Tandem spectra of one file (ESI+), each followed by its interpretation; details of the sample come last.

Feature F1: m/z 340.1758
88.0395 22 C3H6NO2+
95.0856 23 C7H11+
120.0811 13 C8H10N+
166.0864 54 C9H12NO2+
234.1126 12 C13H16NO3+
248.1286 10 C14H18NO3+ (C3H8O3 lost)
259.1330 10 C16H19O3+ (CH7NO3 lost)
262.1086 19
262.1450 11
276.1263 20
280.1199 13
280.1549 14 C15H22NO4+ (C2H4O2 lost)
287.1285 12 C17H19O4+ (2 H2O + NH3 lost)
290.1031 12
294.1357 19
294.1707 47 C16H24NO4+ (CH2O2 lost)
304.1205 19
304.1571 11
305.1024 13
305.1391 23 C17H21O5+ (H2O + NH3 lost)
308.1131 22
308.1505 12 C16H22NO5+ (CH4O lost)
322.1300 46
322.1665 24
322.2028 11
323.1144 13
323.1510 22
340.1772 100 C17H26NO6+ (precursor)
Result: Ion C17H26NO6+, likely [M+H]+ of C17H25NO6; structure open. tR 4.5 min.

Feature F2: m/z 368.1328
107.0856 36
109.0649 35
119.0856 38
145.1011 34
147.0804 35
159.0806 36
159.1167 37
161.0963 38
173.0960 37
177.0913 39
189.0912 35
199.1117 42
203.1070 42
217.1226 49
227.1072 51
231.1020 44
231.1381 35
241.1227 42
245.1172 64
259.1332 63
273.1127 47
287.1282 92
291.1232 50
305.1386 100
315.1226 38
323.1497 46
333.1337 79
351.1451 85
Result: Reads as calcium adduct ion (CaC12H25N4O5Na+). tR 5.1 min.

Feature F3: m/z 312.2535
91.0392 4 C3H7O3+
101.0598 4
112.1121 6 C7H14N+
138.1278 4
142.1229 4
161.0600 8
163.0390 9
168.1385 18 C10H18NO+
186.1490 100 C10H20NO2+
203.1068 4
231.1020 4
231.1376 5
234.1155 4
235.0971 4
248.1325 3
249.1120 6
249.1492 4
259.1336 4
276.2325 49 C18H30NO+ (2 H2O lost)
277.1078 7
277.1438 11
280.1188 6
294.1359 8
294.1726 4
294.2429 46 C18H32NO2+ (H2O lost)
295.1180 10
295.1544 9
312.2540 21 C18H34NO3+ (precursor)
Result: Ion C18H34NO3+, likely [M+H]+ of C18H33NO3; structure open. tR 5.1 min.

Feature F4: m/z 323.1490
109.0649 27 C7H9O+
119.0855 31 C9H11+
133.1012 29 C10H13+
145.1012 36 C11H13+
157.1013 32 C12H13+
159.1169 37 C12H15+
161.0960 36 C11H13O+
171.1167 34 C13H15+
173.0961 33 C12H13O+
175.1117 31 C12H15O+
189.0909 30 C12H13O2+
189.1274 29 C13H17O+
199.1117 38 C14H15O+
203.1064 37 C13H15O2+
213.1274 30 C15H17O+
217.1220 45 C14H17O2+
231.1010 32 C14H15O3+ (C3H8O3 lost)
231.1376 42 C15H19O2+ (C2H4O4 lost)
241.1225 34 C16H17O2+ (CH6O4 lost)
245.1167 34 C15H17O3+ (C2H6O3 lost)
259.1331 70 C16H19O3+ (CH2O2 + H2O lost)
277.1440 46 C16H21O4+ (CH2O2 lost)
287.1281 53 C17H19O4+ (2 H2O lost)
287.1640 31
291.1328 30
305.1397 82
305.1757 56
323.1501 100 C17H23O6+ (precursor)
Result: Ion C17H23O6+, likely [M+H]+ of C17H22O6; structure open. tR 5.2 min.

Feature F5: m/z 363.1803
145.1012 38 C11H13+
157.1014 41 C12H13+
169.1010 38 C13H13+
183.1168 37 C14H15+
199.1118 39 C14H15O+
211.1122 49 C15H15O+
229.1199 42
239.1432 37 C17H19O+
243.1366 40
253.1230 39 C17H17O2+
257.0911 38
257.1182 39 C16H17O3+
271.1061 50
271.1338 55 C17H19O3+ (C3H8O3 lost)
279.1337 37
285.1492 39 C18H21O3+ (C2H6O3 lost)
299.1285 73 C18H19O4+ (C2H8O2 lost)
299.1651 68 C19H23O3+ (CH2O2 + H2O lost)
301.1524 41
303.1287 41
317.1389 70 C18H21O5+ (C2H6O lost)
317.1756 47 C19H25O4+ (CH2O2 lost)
319.1650 54
327.1230 38
327.1620 71
331.1278 53
345.1338 74
345.1735 100
Result: Ion formula C20H27O6+; adduct and structure open. tR 5.5 min.

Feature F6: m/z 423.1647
83.0493 33 C5H7O+
93.0700 33 C7H9+
95.0492 38 C6H7O+
107.0857 33 C8H11+
109.0649 40 C7H9O+
121.0648 33 C8H9O+
135.0808 33 C9H11O+
145.1013 35 C11H13+
161.0961 35 C11H13O+
229.1223 35 C15H17O2+
241.1233 35 C16H17O2+
267.1385 31 C18H19O2+
271.1335 36 C17H19O3+
299.1280 40 C18H19O4+
313.1436 52 C19H21O4+
317.1391 35 C18H21O5+
331.1554 35 C19H23O5+ (C2H4O4 lost)
341.1387 45 C20H21O5+ (CH6O4 lost)
341.1755 38
345.1335 41 C19H21O6+ (C2H6O3 lost)
359.1496 57 C20H23O6+ (CH2O2 + H2O lost)
359.1869 33
362.2329 40
377.1597 43 C20H25O7+ (CH2O2 lost)
387.1435 45 C21H23O7+ (2 H2O lost)
387.1823 44
405.1485 68
423.1638 100 C21H27O9+ (precursor)
Result: Ion C21H27O9+, likely [M+H]+ of C21H26O9; structure open. tR 5.6 min.

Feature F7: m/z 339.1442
109.0648 46 C7H9O+
119.0856 47 C9H11+
133.1013 41 C10H13+
145.1014 41 C11H13+
159.1170 50 C12H15+
161.0962 41 C11H13O+
173.0962 59 C12H13O+
187.1118 55 C13H15O+
191.1066 41 C12H15O2+
201.0908 43 C13H13O2+
201.1273 43 C14H17O+
215.1074 67 C14H15O2+
219.1013 47 C13H15O3+
229.1224 61 C15H17O2+
233.1174 57 C14H17O3+
247.1329 53 C15H19O3+ (C2H4O4 lost)
257.1177 42 C16H17O3+ (CH6O4 lost)
257.1539 48
261.1129 55 C15H17O4+ (C2H6O3 lost)
275.1281 88 C16H19O4+ (CH2O2 + H2O lost)
275.1640 52
279.1236 41 C15H19O5+ (C2H4O2 lost)
293.1387 58 C16H21O5+ (CH2O2 lost)
303.1230 55 C17H19O5+ (2 H2O lost)
303.1596 87
321.1337 84 C17H21O6+ (H2O lost)
321.1702 89
339.1430 100 C17H23O7+ (precursor)
Result: Ion C17H23O7+, likely [M+H]+ of C17H22O7; structure open. tR 5.7 min.

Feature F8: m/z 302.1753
107.0491 8 C7H7O+
135.0806 100 C9H11O+
146.0965 5
155.1068 2
168.1021 2
179.1070 2
200.1428 3
207.1021 3
215.1670 4
221.1164 2
225.1125 3
235.0965 2
239.1281 3
253.1071 3
267.1411 9
285.1339 3
302.1758 65 C18H24NO3+ (precursor)
Result: [M+NH4]+ of C18H20O3; a weak lead is 4-[2-[4-(oxiran-2-ylmethoxy)phenyl]propan-2-yl]phenol, CC(C)(c1ccc(O)cc1)c1ccc(OCC2CO2)cc1 or something close to it. tR 6.1 min.
Chance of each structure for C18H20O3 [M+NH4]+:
  4-[2-[4-(oxiran-2-ylmethoxy)phenyl]propan-2-yl]phenol, CC(C)(c1ccc(O)cc1)c1ccc(OCC2CO2)cc1, p=0.27
  something else, p=0.73

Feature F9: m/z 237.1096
100.0757 5
105.0700 4 C8H9+
107.0856 5 C8H11+
119.0856 6 C9H11+
121.1013 6 C9H13+
123.0805 15 C8H11O+
131.0855 5 C10H11+
133.1012 4 C10H13+
135.0805 6 C9H11O+
135.1169 6 C10H15+
137.0962 7 C9H13O+
145.1012 5 C11H13+ (H5NaO4 lost)
149.0962 8 C10H13O+ (CH5NaO3 lost)
159.0805 5 C11H11O+ (H7NaO3 lost)
159.1169 11
161.0962 4 C11H13O+ (H5NaO3 lost)
163.0753 5 C10H11O2+ (CH7NaO2 lost)
163.1118 6 C11H15O+ (H3NaO3 lost)
177.0911 10 C11H13O2+ (H5NaO2 lost)
177.1275 8
179.1067 15 C11H15O2+ (H3NaO2 lost)
191.1067 9
191.1427 5
205.1228 4
209.1172 4
219.1017 5
219.1378 9
237.1102 100 C11H18NaO4+ (precursor)
Result: Best ion formula, uncertain: C11H18NaO4+. tR 6.8 min.

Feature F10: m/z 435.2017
81.0700 32 C6H9+
93.0699 31 C7H9+
95.0492 35 C6H7O+
95.0856 38 C7H11+
105.0700 31 C8H9+
107.0857 47 C8H11+
109.0647 42 C7H9O+
109.1013 29 C8H13+
119.0858 44 C9H11+
121.1013 33 C9H13+
123.0805 30 C8H11O+
133.1012 31 C10H13+
135.0806 37 C9H11O+
145.1014 31 C11H13+
149.0965 31 C10H13O+
157.1011 35 C12H13+
159.0806 32 C11H11O+
159.1169 29 C12H15+
161.0963 27 C11H13O+
297.1486 29 C19H21O3+
311.1641 35 C20H23O3+
325.1801 34 C21H25O3+
353.1754 30 C22H25O4+ (CH6O4 lost)
357.1701 33 C21H25O5+ (C2H6O3 lost)
371.1860 43 C22H27O5+ (CH2O2 + H2O lost)
399.1779 36
417.1887 64
435.2030 100 C23H31O8+ (precursor)
Result: Ion C23H31O8+, likely [M+H]+ of C23H30O8; structure open. tR 7.0 min.

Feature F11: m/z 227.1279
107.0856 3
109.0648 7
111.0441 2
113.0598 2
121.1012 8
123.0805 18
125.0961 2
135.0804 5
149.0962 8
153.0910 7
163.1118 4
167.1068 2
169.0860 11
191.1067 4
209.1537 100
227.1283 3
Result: Ion C12H19O4+, likely [M+H]+ of C12H18O4; structure open. Some main peaks are unassigned, so the spectrum may be mixed. tR 7.2 min.

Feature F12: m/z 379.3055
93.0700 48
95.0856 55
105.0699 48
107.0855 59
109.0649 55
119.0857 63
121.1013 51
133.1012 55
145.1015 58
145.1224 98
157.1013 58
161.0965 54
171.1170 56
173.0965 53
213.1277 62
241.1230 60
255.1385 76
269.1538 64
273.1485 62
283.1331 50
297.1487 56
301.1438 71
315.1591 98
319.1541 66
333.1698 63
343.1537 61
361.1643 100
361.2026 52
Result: Best ion formula, uncertain: C20H43O6+. The call may need more than this one scan. tR 7.2 min.

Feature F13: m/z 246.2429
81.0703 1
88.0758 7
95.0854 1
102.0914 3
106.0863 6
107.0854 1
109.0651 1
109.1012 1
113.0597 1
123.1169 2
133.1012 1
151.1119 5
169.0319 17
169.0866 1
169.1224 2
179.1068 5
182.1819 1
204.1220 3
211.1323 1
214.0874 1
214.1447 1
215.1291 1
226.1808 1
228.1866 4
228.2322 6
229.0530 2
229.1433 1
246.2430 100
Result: Ion formula C14H32NO2+; adduct and structure open. tR 7.4 min.

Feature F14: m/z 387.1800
93.0699 41 C7H9+
95.0855 45 C7H11+
105.0701 45 C8H9+
107.0856 49 C8H11+
109.0649 43 C7H9O+
119.0855 50 C9H11+
121.1013 36 C9H13+
133.1013 44 C10H13+
143.0857 39 C11H11+
145.1012 38 C11H13+
149.0962 40 C10H13O+
157.1016 38 C12H13+
159.1164 51 C12H15+
161.0965 38 C11H13O+
171.1166 39 C13H15+
183.1164 47 C14H15+
209.1735 44
226.1806 37
227.1834 72
283.1690 41 C19H23O2+
297.1489 38 C19H21O3+ (C3H6O3 lost)
297.1855 47 C20H25O2+ (C2H2O4 lost)
311.1642 43 C20H23O3+ (C2H4O3 lost)
325.1794 59 C21H25O3+ (CH2O3 lost)
343.1913 57 C21H27O4+ (CO2 lost)
353.1747 71
371.1469 38
371.1854 100
Result: Best ion formula, uncertain: C22H27O6+. This ion alone may not settle the call. tR 7.6 min.

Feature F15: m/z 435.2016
81.0701 19 C6H9+
83.0493 17 C5H7O+
93.0699 20 C7H9+
95.0492 28 C6H7O+
95.0856 24 C7H11+
107.0855 33 C8H11+
109.0648 26 C7H9O+
109.1013 21 C8H13+
119.0857 22 C9H11+
121.0649 18 C8H9O+
121.1014 22 C9H13+
123.0806 21 C8H11O+
133.1013 25 C10H13+
135.0805 21 C9H11O+
137.0965 18 C9H13O+
145.1012 26 C11H13+
157.1008 20 C12H13+
159.0804 17 C11H11O+
171.1162 19 C13H15+
173.0960 24 C12H13O+
175.1120 22 C12H15O+
213.1280 18 C15H17O+
311.1640 19 C20H23O3+
357.1690 20 C21H25O5+ (C2H6O3 lost)
371.1852 19 C22H27O5+ (CH2O2 + H2O lost)
399.1738 19
417.1835 30
435.2011 100 C23H31O8+ (precursor)
Result: Ion C23H31O8+, likely [M+H]+ of C23H30O8; structure open. tR 7.6 min.

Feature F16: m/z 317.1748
97.0649 18 C6H9O+
105.0700 13 C8H9+
107.0856 15 C8H11+
119.0858 14 C9H11+
131.0855 13 C10H11+
133.1013 13 C10H13+
141.0547 39 C7H9O3+
145.1012 14 C11H13+
151.1117 14 C10H15O+
155.0856 16 C12H11+
157.1013 23 C12H13+
159.0655 16 C7H11O4+
161.0960 13 C11H13O+
171.1169 16 C13H15+
187.0603 40
197.1327 26 C15H17+
211.1123 13 C15H15O+
211.1481 13 C16H19+
215.1432 22 C15H19O+
219.1016 21 C13H15O3+ (C6H10O lost)
239.1462 14
243.1211 41
257.1538 16 C17H21O2+ (C2H4O2 lost)
267.1385 13 C18H19O2+ (CH6O2 lost)
271.1695 31 C18H23O2+ (CH2O2 lost)
299.1648 37 C19H23O3+ (H2O lost)
299.2009 20
317.1747 100 C19H25O4+ (precursor)
Result: Ion formula C19H25O4+; adduct and structure open. tR 7.7 min.

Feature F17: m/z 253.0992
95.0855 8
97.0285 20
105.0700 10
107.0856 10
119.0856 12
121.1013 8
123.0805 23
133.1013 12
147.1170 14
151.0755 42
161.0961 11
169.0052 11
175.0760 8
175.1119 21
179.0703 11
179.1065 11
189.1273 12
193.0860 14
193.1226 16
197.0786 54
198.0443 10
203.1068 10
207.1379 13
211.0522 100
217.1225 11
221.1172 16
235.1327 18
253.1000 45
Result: Reads as metal adduct ion. tR 8.0 min.

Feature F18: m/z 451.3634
81.0701 36 C6H9+
83.0494 30 C5H7O+
93.0700 37 C7H9+
95.0856 51 C7H11+
105.0702 28 C8H9+
107.0855 39 C8H11+
109.0651 57 C7H9O+
109.1014 50 C8H13+
119.0856 48 C9H11+
121.1013 36 C9H13+
123.0804 33 C8H11O+
133.1013 40 C10H13+
135.0806 38 C9H11O+
137.0962 35 C9H13O+
145.1015 35 C11H13+
145.1224 100 C8H17O2+
147.0807 34 C10H11O+
149.0959 30 C10H13O+
157.1014 42 C12H13+
159.1171 37 C12H15+
161.0962 32 C11H13O+
163.0755 34 C10H11O2+
171.1169 28 C13H15+
173.0960 44 C12H13O+
177.0908 29 C11H13O2+
199.1121 30
395.1674 32
433.2243 42
Result: Best ion formula, uncertain: C24H51O7+. This ion alone may not settle the call. tR 8.2 min.

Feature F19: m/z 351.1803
81.0702 39 C6H9+
95.0855 49 C7H11+
97.0649 40 C6H9O+
107.0856 53 C8H11+
109.0649 36 C7H9O+
109.1014 39 C8H13+
113.0962 37 C7H13O+
119.0855 45 C9H11+
121.1013 44 C9H13+
123.0804 38 C8H11O+
133.1013 40 C10H13+
135.0806 39 C9H11O+
145.1014 46 C11H13+
149.0961 33 C10H13O+
155.1067 90 C9H15O2+
157.1010 33 C12H13+
159.1171 39 C12H15+
171.1166 39 C13H15+
231.1378 33 C15H19O2+
245.1545 36 C16H21O2+
273.1487 48 C17H21O3+ (C2H6O3 lost)
287.1648 37 C18H23O3+ (CH2O2 + H2O lost)
287.2006 34
315.1957 71
319.1541 38 C18H23O5+ (CH4O lost)
333.1701 48 C19H25O5+ (H2O lost)
333.2065 56
351.1798 100 C19H27O6+ (precursor)
Result: Ion C19H27O6+, likely [M+H]+ of C19H26O6; structure open. tR 8.5 min.

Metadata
Source given for the study: environmental samples
Mass spectrometer: Q Exactive
Material: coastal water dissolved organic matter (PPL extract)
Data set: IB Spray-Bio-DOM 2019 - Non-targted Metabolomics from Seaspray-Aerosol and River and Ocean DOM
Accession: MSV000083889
